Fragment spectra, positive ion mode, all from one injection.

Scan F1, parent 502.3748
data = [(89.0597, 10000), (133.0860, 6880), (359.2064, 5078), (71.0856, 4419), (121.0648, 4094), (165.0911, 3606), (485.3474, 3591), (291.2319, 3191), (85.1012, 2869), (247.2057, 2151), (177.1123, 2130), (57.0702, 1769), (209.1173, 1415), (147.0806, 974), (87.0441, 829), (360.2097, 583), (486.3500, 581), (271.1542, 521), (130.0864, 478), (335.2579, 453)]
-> [M+NH4]+ of C27H48O7; a weak lead is CCCCCCCCCc1ccc(OCCOCCOCCOCCOCCOCCO)cc1 or something close to it. Likely class: Benzene and substituted derivatives. Estimated probability 0.51. RT = 7.1 min.
Peaks:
57.0702: C4H9+
71.0856: C5H11+
85.1012: C6H13+
87.0441: C4H7O2+
121.0648: C8H9O+
147.0806: C10H11O+
165.0911: C10H13O2+
209.1173: C12H17O3+
247.2057: C17H27O+
271.1542: C14H23O5+
359.2064: C18H31O7+
485.3474: C27H49O7+
Chance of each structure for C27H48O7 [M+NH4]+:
CCCCCCC(C)(C)c1ccc(OCCOCCOCCOCCOCCOCCO)cc1 (0.21)
CCCCCCCCCc1ccc(OCCOCCOCCOCCOCCOCCO)cc1 (0.14)
something else (0.65)

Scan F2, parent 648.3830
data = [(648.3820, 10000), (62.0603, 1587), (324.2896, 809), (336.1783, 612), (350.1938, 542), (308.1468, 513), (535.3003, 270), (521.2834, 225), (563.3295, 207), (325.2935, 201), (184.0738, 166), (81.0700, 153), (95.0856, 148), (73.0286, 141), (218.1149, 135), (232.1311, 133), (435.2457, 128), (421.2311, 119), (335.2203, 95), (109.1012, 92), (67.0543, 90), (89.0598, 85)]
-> Ion formula probably C32H55N3NaO9+. Likely class: Peptidomimetics. This scan alone may not settle the call. Estimated probability 0.84. RT = 7.1 min.
Peaks:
62.0603: C2H8NO+
67.0543: C5H7+
73.0286: C3H5O2+
81.0700: C6H9+
95.0856: C7H11+
109.1012: C8H13+
184.0738: C10H11NNaO+
218.1149: C11H17NNaO2+
232.1311: C12H19NNaO2+
308.1468: C14H23NNaO5+
324.2896: C20H38NO2+
335.2203: C18H32NaO4+
336.1783: C16H27NNaO5+
350.1938: C17H29NNaO5+
421.2311: C20H34N2NaO6+
435.2457: C21H36N2NaO6+
521.2834: C25H42N2NaO8+
563.3295: C28H48N2NaO8+
648.3820: precursor
Chance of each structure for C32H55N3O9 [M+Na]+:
Enniatin J2, CCC(C)C1C(=O)OC(C(C)C)C(=O)N(C)C(C)C(=O)OC(C(C)C)C(=O)N(C)C(C(C)C)C(=O)OC(C(C)C)C(=O)N1C (0.09)
Enniatin J3, CCC(C)C1C(=O)OC(C(C)C)C(=O)N(C)C(C(C)C)C(=O)OC(C(C)C)C(=O)N(C)C(C)C(=O)OC(C(C)C)C(=O)N1C (0.07)
enniatin K1, CCC1C(=O)OC(C(C)C)C(=O)N(C)C(C(C)C)C(=O)OC(C(C)C)C(=O)N(C)C(C(C)C)C(=O)OC(C(C)C)C(=O)N1C (0.05)
CCC(C)C1C(=O)OC(C(C)C)C(=O)N(C)C(C(C)CC)C(=O)OC(C(C)C)C(=O)N(C)CC(=O)OC(C(C)C)C(=O)N1C (0.05)
CCC1NC(=O)C(C(C)C)OC(=O)C(C(C)CC)N(C)C(=O)C(C(C)C)OC(=O)C(C(C)C)N(C)C(=O)C(C(C)C)OC1=O (in silico) (0.03)
something else (0.71)

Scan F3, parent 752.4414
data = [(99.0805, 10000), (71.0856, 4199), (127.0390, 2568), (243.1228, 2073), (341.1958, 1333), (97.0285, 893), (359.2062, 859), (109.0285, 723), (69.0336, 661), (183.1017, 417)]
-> Ion formula probably C36H66NO15+. Estimated probability 0.61. RT = 7.1 min.
Peaks:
69.0336: C4H5O+
71.0856: C5H11+
97.0285: C5H5O2+
99.0805: C6H11O+
109.0285: C6H5O2+
127.0390: C6H7O3+
183.1017: C10H15O3+
243.1228: C12H19O5+
341.1958: C18H29O6+
359.2062: C18H31O7+

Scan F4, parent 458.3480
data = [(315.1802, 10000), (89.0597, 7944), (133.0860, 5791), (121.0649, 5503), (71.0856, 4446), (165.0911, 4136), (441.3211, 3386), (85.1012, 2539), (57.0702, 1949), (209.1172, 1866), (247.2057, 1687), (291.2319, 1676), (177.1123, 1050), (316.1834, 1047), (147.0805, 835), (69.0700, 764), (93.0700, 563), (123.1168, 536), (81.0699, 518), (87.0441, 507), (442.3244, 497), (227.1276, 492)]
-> [M+NH4]+ of C25H44O6; a weak lead is CCCCCCCCCc1ccc(OCCOCCOCCOCCOCCO)cc1 or something close to it. Likely class: Benzene and substituted derivatives. Estimated probability 0.51. RT = 7.1 min.
Peaks:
57.0702: C4H9+
69.0700: C5H9+
71.0856: C5H11+
81.0699: C6H9+
85.1012: C6H13+
87.0441: C4H7O2+
93.0700: C7H9+
121.0649: C8H9O+
123.1168: C9H15+
147.0805: C10H11O+
165.0911: C10H13O2+
209.1172: C12H17O3+
227.1276: C12H19O4+
247.2057: C17H27O+
315.1802: C16H27O6+
441.3211: C25H45O6+
Chance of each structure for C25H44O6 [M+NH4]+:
CCCCCCC(C)(C)c1ccc(OCCOCCOCCOCCOCCO)cc1 (0.28)
CCCCCCCCCc1ccc(OCCOCCOCCOCCOCCO)cc1 (0.14)
something else (0.58)

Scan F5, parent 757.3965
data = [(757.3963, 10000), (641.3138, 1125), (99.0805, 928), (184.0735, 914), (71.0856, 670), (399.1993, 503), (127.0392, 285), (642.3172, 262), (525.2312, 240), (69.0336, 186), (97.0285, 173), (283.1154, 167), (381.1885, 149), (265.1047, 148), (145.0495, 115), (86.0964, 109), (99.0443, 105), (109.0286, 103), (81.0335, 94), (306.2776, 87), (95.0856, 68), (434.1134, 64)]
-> Low-mass fragments fit 127.0392 C6H7O3+, 109.0286 C6H5O2+, 99.0805 C6H11O+, 99.0443 C5H7O2+, 97.0285 C5H5O2+, 95.0856 C7H11+, 86.0964 C5H12N+, 81.0335 C5H5O+, 71.0856 C5H11+, 69.0336 C4H5O+. RT = 7.1 min

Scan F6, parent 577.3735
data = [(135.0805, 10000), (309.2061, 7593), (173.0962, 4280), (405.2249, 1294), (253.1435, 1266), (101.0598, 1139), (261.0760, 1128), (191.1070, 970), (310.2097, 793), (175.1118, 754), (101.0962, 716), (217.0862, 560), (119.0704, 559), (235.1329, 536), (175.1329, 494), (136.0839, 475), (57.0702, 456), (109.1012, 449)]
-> Ion C33H53O8+, likely [M+H]+ of C33H52O8; structure open. Estimated probability 0.79. RT = 7.1 min.
Peaks:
57.0702: C4H9+
101.0598: C5H9O2+
101.0962: C6H13O+
109.1012: C8H13+
119.0704: C5H11O3+
135.0805: C9H11O+
173.0962: C12H13O+
175.1118: C12H15O+
175.1329: C9H19O3+
191.1070: C12H15O2+
217.0862: C13H13O3+
235.1329: C14H19O3+
253.1435: C14H21O4+
261.0760: C14H13O5+
309.2061: C18H29O4+
Chance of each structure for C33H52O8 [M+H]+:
CCCCOCCOCC(O)COc1ccc(C(C)(C)c2ccc(OCC(O)COCCOCCCC)cc2)cc1 (in silico) (0.17)
something else (0.83)

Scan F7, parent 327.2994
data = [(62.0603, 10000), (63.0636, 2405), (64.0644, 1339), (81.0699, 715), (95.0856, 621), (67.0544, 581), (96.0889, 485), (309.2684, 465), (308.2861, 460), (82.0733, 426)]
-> Low-mass fragments fit 95.0856 C7H11+, 81.0699 C6H9+, 67.0544 C5H7+, 62.0603 C2H8NO+. RT = 7.2 min

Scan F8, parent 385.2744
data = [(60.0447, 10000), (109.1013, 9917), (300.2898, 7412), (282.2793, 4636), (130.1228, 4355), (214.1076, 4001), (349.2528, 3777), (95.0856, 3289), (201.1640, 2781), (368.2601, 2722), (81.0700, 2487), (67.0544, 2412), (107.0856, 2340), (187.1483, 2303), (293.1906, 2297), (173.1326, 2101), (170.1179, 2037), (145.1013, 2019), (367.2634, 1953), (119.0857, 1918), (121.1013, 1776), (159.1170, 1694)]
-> Ion formula C25H37O3+; adduct and structure open. Likely class: Prenol lipids. Estimated probability 1.00. RT = 7.2 min.
Peaks:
67.0544: C5H7+
81.0700: C6H9+
95.0856: C7H11+
107.0856: C8H11+
109.1013: C8H13+
119.0857: C9H11+
121.1013: C9H13+
145.1013: C11H13+
159.1170: C12H15+
173.1326: C13H17+
187.1483: C14H19+
201.1640: C15H21+
349.2528: C25H33O+
367.2634: C25H35O2+
Chance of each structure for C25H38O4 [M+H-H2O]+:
CC(C)=CC1CC(C)C2(CCC3(C)CC4C5C(=CCC32)C(O)OC5CC4(C)O)O1 (0.09)
CC(C)=CC1CC(C)C2(CCC3(C)CC4C5C(=CCC32)COC5(O)CC4(C)O)O1 (0.05)
something else (0.86)

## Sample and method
MS platform: Q Exactive
Preparation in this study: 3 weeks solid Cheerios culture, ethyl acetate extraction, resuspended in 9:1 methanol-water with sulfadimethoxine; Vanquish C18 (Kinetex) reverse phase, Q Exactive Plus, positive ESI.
Run type: pooled QC
Method: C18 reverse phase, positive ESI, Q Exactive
Study: Chemical and Genetic Fungal Diversity
